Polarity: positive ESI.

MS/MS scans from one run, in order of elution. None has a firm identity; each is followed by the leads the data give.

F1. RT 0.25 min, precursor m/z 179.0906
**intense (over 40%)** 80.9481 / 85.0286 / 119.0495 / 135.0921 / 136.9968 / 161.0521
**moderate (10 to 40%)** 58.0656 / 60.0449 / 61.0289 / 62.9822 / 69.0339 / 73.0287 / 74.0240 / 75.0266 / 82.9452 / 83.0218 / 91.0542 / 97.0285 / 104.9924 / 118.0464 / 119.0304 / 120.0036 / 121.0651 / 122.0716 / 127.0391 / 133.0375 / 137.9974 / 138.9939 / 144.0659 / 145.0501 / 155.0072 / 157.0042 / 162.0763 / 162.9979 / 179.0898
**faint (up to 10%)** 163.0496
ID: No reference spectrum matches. No formula scored well. Low-mass fragments fit 91.0542 C7H7+, 73.0287 C3H5O2+, 61.0289 C2H5O2+, 60.0449 C2H6NO+, 58.0656 C3H8N+. Often a marker: 91.0542 (benzyl or tropylium); isomers are possible.

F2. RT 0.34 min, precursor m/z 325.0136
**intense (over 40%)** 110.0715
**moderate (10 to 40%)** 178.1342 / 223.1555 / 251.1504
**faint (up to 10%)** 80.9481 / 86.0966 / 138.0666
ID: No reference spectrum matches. No formula scored well. Low-mass fragments fit 110.0715 C5H8N3+, 86.0966 C5H12N+. Often a marker: 110.0715 (histidine immonium); isomers are possible.

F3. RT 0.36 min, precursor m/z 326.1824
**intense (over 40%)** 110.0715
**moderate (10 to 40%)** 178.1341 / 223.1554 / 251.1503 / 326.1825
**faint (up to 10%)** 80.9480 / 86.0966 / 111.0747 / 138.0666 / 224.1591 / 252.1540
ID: [M+H]+ of C14H23N5O4; a weak lead is CC(C)CC(NC(=O)C(N)Cc1cnc[nH]1)C(=O)NCC(=O)O or something close to it.
Chance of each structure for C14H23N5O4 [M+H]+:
  CC(C)CC(NC(=O)C(N)Cc1cnc[nH]1)C(=O)NCC(=O)O (0.17)
  CCC(C)C(NC(=O)C(N)Cc1cnc[nH]1)C(=O)NCC(=O)O (0.05)
  something else (0.78)
Fragment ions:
  86.0966 C5H12N+
  110.0715 C5H8N3+
  138.0666 C6H8N3O+
  178.1341 C10H16N3+
  223.1554 C11H19N4O+
  251.1503 C12H19N4O2+ (loss of C2H5NO2)
  326.1825 C14H24N5O4+ precursor

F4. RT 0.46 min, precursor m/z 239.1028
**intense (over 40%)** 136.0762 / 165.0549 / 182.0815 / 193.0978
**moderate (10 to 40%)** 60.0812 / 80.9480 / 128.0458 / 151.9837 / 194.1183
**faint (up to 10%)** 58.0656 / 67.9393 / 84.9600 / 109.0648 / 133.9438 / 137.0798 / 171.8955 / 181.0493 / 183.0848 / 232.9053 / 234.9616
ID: Likely Gly-Tyr, NCC(=O)NC(Cc1ccc(O)cc1)C(=O)O or a close isomer (C11H14N2O4, [M+H]+).
Chance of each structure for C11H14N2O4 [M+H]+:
  Gly-Tyr, NCC(=O)NC(Cc1ccc(O)cc1)C(=O)O (0.86)
  something else (0.14)
Fragment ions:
  58.0656 C3H8N+
  60.0812 C3H10N+
  109.0648 C7H9O+
  136.0762 C8H10NO+
  165.0549 C9H9O3+ (loss of C2H6N2O)
  181.0493 C9H9O4+ (loss of C2H6N2)
  182.0815 C9H12NO3+ (loss of C2H3NO)
  193.0978 C10H13N2O2+ (loss of CH2O2)

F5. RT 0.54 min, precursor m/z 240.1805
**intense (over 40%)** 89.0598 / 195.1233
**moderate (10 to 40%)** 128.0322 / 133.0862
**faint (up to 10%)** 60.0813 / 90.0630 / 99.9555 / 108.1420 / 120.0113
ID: [M+NH4]+ of C10H22O5, probably 3,6,9,12-Tetraoxatetradecan-1-ol, CCOCCOCCOCCOCCO. Class: Organooxygen compounds.
Chance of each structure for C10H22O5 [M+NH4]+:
  3,6,9,12-Tetraoxatetradecan-1-ol, CCOCCOCCOCCOCCO (0.71)
  something else (0.29)
Fragment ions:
  89.0598 C4H9O2+
  195.1233 C8H19O5+ (loss of C2H7N)

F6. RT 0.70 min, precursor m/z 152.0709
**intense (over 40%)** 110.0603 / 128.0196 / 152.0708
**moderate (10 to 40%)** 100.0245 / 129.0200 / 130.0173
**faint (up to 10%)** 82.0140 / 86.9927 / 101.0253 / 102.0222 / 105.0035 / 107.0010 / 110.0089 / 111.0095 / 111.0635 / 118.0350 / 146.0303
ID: [M+H]+ of C8H9NO2, probably Acetaminophen, CC(=O)Nc1ccc(O)cc1.

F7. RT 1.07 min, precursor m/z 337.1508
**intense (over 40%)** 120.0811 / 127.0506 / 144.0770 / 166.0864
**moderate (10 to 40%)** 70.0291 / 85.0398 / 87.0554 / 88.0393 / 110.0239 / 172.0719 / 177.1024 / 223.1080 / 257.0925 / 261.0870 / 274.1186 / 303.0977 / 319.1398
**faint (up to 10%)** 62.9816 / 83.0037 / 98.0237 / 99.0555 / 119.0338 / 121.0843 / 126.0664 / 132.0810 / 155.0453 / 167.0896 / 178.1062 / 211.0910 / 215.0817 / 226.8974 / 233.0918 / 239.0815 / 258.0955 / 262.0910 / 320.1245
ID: Likely Asn-Gly-Phe, NC(=O)CC(N)C(=O)NCC(=O)NC(Cc1ccccc1)C(=O)O or a close isomer (C15H20N4O5, [M+H]+). Class: Polypeptides.
Chance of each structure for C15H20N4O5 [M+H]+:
  Asn-Gly-Phe, NC(=O)CC(N)C(=O)NCC(=O)NC(Cc1ccccc1)C(=O)O (0.75)
  something else (0.25)
Fragment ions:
  70.0291 C3H4NO+
  85.0398 C3H5N2O+
  87.0554 C3H7N2O+
  88.0393 C3H6NO2+
  98.0237 C4H4NO2+
  99.0555 C4H7N2O+
  110.0239 C5H4NO2+
  119.0338 C4H7O4+
  120.0811 C8H10N+
  126.0664 C5H8N3O+
  127.0506 C5H7N2O2+
  132.0810 C9H10N+
  144.0770 C5H10N3O2+
  155.0453 C6H7N2O3+
  166.0864 C9H12NO2+
  172.0719 C6H10N3O3+
  177.1024 C10H13N2O+
  215.0817 C12H11N2O2+
  223.1080 C11H15N2O3+
  233.0918 C12H13N2O3+
  239.0815 C14H11N2O2+ (loss of CH10N2O3)
  257.0925 C14H13N2O3+ (loss of CH8N2O2)
  261.0870 C13H13N2O4+ (loss of C2H8N2O)
  274.1186 C14H16N3O3+ (loss of CH5NO2)
  319.1398 C15H19N4O4+ (loss of H2O)
  320.1245 C15H18N3O5+ (loss of NH3)

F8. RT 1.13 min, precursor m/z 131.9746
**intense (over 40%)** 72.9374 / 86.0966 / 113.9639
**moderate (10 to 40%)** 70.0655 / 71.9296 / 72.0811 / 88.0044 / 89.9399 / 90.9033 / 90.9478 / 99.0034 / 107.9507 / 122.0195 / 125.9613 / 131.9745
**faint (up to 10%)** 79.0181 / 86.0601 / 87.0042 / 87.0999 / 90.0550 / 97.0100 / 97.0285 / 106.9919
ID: Reads as iron adduct ion (FeC2H6NO2+).
